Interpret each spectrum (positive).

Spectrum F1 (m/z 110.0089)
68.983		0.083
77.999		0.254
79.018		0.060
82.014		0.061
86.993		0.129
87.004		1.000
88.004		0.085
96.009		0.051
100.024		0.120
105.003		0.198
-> Reads as magnesium adduct ion (MgC3H4NO2+). Estimated probability 0.94. RT 142 s.

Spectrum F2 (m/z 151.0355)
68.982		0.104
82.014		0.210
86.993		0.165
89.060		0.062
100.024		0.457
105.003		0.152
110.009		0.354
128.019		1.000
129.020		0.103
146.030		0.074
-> Reads as magnesium adduct ion (MgC5H7N2O2+). Estimated probability 0.79. RT 143 s.

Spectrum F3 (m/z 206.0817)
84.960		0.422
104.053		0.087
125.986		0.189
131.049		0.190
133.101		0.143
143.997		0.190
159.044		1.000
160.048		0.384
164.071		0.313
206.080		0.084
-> Reads as calcium adduct ion (CaC5H16N3O3+). Estimated probability 0.55. RT 143 s.

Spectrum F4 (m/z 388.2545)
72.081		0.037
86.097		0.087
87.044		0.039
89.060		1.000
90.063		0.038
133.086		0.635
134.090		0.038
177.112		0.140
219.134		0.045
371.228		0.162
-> Precursor loses NH3 to 371.228. Peaks explained: 371.228 C16H35O9+, 133.086 C6H13O3+, 89.060 C4H9O2+. Likely Octaethylene glycol, OCCOCCOCCOCCOCCOCCOCCOCCO (C16H34O9, [M+NH4]+). Likely class: Organooxygen compounds. Estimated probability 0.89. RT 143 s.
Chance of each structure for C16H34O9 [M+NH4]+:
- Octaethylene glycol, OCCOCCOCCOCCOCCOCCOCCOCCO 0.89
- other 0.11

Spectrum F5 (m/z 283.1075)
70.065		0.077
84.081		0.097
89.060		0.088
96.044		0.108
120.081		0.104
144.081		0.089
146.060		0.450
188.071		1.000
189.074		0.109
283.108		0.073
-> Tentative composition C11H20N2NaO3S+. Another ion of the same compound would help confirm this. Estimated probability 0.68. RT 144 s.

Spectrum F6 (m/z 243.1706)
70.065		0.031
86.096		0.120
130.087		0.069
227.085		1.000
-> Tentative composition C12H23N2O3+. This scan alone may not settle the call. Much of the strong signal is not assigned to this ion. RT 144 s.

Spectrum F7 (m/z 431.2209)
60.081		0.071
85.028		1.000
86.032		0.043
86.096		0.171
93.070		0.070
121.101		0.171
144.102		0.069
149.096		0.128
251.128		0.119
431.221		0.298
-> Low-mass fragments fit 121.101 C9H13+, 86.096 C5H12N+, 85.028 C4H5O2+. Commonly read as 86.096 (leucine or isoleucine immonium), 85.028 (the acylcarnitine marker), though other structures fit. Candidate ion formulas, none certain: C20H35N2O6S+ (score 0.55, explains 96%); C23H32ClN4O2+ (score 0.10, explains 90%). If right, neutral C20H34N2O6S, [M+H]+. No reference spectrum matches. RT 144 s.

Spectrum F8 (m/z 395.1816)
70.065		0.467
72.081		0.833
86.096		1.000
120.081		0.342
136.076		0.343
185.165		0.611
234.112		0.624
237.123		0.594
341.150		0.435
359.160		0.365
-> Precursor loses 2 H2O to 359.160, 3 H2O to 341.150. Main product ions: 234.112 C13H16NO3+, 185.165 C10H21N2O+, 86.096 C5H12N+, 72.081 C4H10N+. Ion C19H27N2O7+, likely [M+H]+ of C19H26N2O7; structure open. Likely class: Carboxylic acids and derivatives. Estimated probability 0.89. RT 144 s.

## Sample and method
Species: Homo sapiens
Mass spectrometer: Q Exactive
Preparation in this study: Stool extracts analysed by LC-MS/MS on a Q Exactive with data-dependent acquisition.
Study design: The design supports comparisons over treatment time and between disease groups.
This injection: material: feces; time: week 1; clinical group: inflammatory bowel disease
Study: Untargeted Metabolomics Samples UCSD
Keywords: untargeted metabolomics, LCMS
MassIVE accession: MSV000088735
